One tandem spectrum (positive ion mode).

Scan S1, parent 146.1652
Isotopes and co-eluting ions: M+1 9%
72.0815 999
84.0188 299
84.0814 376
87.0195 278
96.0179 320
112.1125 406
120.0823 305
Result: Tentatively spermidine, NCCCCNCCCN (C7H19N3, [M+H]+). Much of the strong signal is not assigned to this ion. RT = 848 s Energy setting: 35.

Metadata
Sample origin: Bacteroides thetaiotaomicron
Instrument: Thermo Q-Exactive HF
This injection: treatment: 13C-labelled inulin tracer; material: microbial cells; strain: ATCC 29148; method: HILIC-HRMS; time: 24 h
Dataset: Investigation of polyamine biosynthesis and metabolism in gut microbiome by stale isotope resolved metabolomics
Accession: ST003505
